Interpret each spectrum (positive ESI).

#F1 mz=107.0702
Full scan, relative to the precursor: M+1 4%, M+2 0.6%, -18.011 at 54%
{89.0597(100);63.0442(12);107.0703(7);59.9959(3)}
Ion C4H11O3+, likely [M+H]+ of C4H10O3; structure open. Retention 22.0 min.
Structure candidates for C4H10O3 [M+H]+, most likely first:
  Diethylene glycol, OCCOCCO: 0.39
  1,2,4-Butanetriol, OCCC(O)CO: 0.20
  3-methoxypropane-1,2-diol, COCC(O)CO: 0.09
  1-Deoxy-threitol, CC(O)C(O)CO: 0.06
  none of these: 0.26
Annotated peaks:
  63.0442 C2H7O2+ (C2H4O lost)
  89.0597 C4H9O2+ (H2O lost)
  107.0703 precursor

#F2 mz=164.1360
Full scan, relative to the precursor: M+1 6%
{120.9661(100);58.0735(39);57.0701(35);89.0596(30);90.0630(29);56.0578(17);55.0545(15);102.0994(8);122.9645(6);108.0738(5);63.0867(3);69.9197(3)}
Unassigned. Retention 22.2 min.

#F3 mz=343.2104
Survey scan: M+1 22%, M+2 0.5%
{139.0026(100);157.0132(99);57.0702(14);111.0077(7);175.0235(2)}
[M+H]+ of C18H30O6; a weak lead is tributyl (Z)-prop-1-ene-1,2,3-tricarboxylate, CCCCOC(=O)C=C(CC(=O)OCCCC)C(=O)OCCCC or something close to it. Class: Carboxylic acids and derivatives. Retention 22.2 min.
Annotated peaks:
  57.0702 C4H9+
  111.0077 C5H3O3+
  157.0132 C6H5O5+

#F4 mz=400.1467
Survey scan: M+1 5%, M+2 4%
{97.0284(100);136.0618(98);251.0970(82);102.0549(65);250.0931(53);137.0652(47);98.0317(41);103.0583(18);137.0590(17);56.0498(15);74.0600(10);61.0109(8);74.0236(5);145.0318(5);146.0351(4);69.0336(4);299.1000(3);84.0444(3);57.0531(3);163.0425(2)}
Composition C15H23N6O5S+; not identified further. Class: 5'-deoxyribonucleosides. The selected precursor is its M+1 isotope peak. Retention 22.2 min.

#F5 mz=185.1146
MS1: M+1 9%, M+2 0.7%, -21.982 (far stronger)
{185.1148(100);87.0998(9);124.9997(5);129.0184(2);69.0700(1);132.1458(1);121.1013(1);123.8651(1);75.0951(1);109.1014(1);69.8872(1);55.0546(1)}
Unknown. Retention 22.0 min.

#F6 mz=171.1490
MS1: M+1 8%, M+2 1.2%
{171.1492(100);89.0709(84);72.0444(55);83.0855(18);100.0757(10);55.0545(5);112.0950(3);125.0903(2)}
Ion C9H19N2O+, likely [M+H]+ of C9H18N2O; structure open. Retention 22.0 min.
Structure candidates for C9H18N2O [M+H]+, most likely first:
  3-Cyclohexyl-1,1-dimethylurea, CN(C)C(=O)NC1CCCCC1: 0.28
  none of these: 0.72
Annotated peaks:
  55.0545 C4H7+
  72.0444 C3H6NO+ (C6H13N lost)
  83.0855 C6H11+ (C3H8N2O lost)
  89.0709 C3H9N2O+ (C6H10 lost)
  100.0757 C5H10NO+ (C4H9N lost)
  171.1492 precursor

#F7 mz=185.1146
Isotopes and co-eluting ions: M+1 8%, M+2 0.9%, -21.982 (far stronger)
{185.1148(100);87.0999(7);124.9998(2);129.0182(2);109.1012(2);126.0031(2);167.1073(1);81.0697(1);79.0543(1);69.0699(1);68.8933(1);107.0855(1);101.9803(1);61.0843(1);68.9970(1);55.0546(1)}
No annotation. Retention 22.1 min.

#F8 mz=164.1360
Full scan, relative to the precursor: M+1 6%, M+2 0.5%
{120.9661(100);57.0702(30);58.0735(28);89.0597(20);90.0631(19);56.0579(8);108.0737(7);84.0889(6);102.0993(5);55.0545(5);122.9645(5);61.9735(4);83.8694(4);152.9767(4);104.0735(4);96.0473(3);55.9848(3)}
Unassigned. Retention 22.0 min.

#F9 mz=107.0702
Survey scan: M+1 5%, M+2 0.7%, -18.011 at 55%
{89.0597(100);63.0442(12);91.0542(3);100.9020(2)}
[M+H]+ of C4H10O3, probably Diethylene glycol, OCCOCCO. Class: Organooxygen compounds. Retention 21.9 min.
Structure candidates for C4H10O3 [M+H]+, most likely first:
  Diethylene glycol, OCCOCCO: 0.71
  none of these: 0.29
Annotated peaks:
  63.0442 C2H7O2+ (C2H4O lost)
  89.0597 C4H9O2+ (H2O lost)

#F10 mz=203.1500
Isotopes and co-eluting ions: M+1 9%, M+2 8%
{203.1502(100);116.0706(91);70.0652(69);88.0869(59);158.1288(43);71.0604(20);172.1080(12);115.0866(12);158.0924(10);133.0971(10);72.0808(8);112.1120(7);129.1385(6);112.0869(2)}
[M+H]+ of C8H18N4O2; best candidate, uncertain: Symmetric dimethylarginine, CN=C(NC)NCCCC(N)C(=O)O. Class: Carboxylic acids and derivatives. Retention 22.1 min.
Structure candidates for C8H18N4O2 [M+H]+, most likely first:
  Symmetric dimethylarginine, CN=C(NC)NCCCC(N)C(=O)O: 0.53
  N,N-dimethylarginine, [H]N=C(NCCCC(N)C(=O)O)N(C)C: 0.12
  none of these: 0.35
Annotated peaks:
  70.0652 C4H8N+
  71.0604 C3H7N2+
  72.0808 C4H10N+
  88.0869 C3H10N3+
  112.1120 C7H14N+ (CH5N3O2 lost)
  115.0866 C5H11N2O+ (C3H8N2O lost)
  116.0706 C5H10NO2+ (C3H9N3 lost)
  129.1385 C7H17N2+ (CH2N2O2 lost)
  133.0971 C5H13N2O2+ (C3H6N2 lost)
  158.0924 C6H12N3O2+ (C2H7N lost)
  158.1288 C7H16N3O+ (CH3NO lost)
  172.1080 C7H14N3O2+ (CH5N lost)
  203.1502 precursor

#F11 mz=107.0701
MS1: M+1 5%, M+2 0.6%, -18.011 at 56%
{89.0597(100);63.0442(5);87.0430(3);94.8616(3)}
Ion C4H11O3+, likely [M+H]+ of C4H10O3; structure open. Retention 22.2 min.
Structure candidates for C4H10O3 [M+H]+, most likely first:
  Diethylene glycol, OCCOCCO: 0.39
  1,2,4-Butanetriol, OCCC(O)CO: 0.22
  3-methoxypropane-1,2-diol, COCC(O)CO: 0.09
  1-Deoxy-threitol, CC(O)C(O)CO: 0.08
  none of these: 0.22
Annotated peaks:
  63.0442 C2H7O2+ (C2H4O lost)
  89.0597 C4H9O2+ (H2O lost)

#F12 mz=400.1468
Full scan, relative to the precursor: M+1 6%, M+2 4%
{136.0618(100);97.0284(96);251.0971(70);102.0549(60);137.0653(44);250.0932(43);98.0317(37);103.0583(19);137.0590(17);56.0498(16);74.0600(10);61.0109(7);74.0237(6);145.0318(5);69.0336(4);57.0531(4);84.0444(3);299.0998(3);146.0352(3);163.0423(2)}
Composition C15H23N6O5S+; not identified further. Class: 5'-deoxyribonucleosides. The selected precursor is its M+1 isotope peak. Retention 21.9 min.

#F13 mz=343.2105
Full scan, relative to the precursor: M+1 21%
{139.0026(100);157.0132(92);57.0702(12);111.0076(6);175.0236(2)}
[M+H]+ of C18H30O6; a weak lead is tributyl (Z)-prop-1-ene-1,2,3-tricarboxylate, CCCCOC(=O)C=C(CC(=O)OCCCC)C(=O)OCCCC or something close to it. Class: Carboxylic acids and derivatives. Retention 22.0 min.
Annotated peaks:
  57.0702 C4H9+
  111.0076 C5H3O3+
  157.0132 C6H5O5+

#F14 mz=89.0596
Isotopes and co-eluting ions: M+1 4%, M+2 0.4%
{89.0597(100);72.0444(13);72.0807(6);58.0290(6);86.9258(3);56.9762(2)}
Best ion formula, uncertain: C4H9O2+. Another ion of the same compound would help confirm this. Retention 22.2 min.

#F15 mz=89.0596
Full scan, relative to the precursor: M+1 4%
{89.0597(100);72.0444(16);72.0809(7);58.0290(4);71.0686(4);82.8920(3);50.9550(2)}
Composition C4H9O2+; not identified further. Another ion of the same compound would help confirm this. Retention 22.0 min.

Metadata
Organism or sample type: Mus musculus
MS platform: Thermo Exactive Plus Orbitrap
Genotype: wild type
Time: 9 h
Material: bone marrow-derived macrophages
Method: HILIC, positive mode
Treatment: cystine starvation plus LPS
Sample: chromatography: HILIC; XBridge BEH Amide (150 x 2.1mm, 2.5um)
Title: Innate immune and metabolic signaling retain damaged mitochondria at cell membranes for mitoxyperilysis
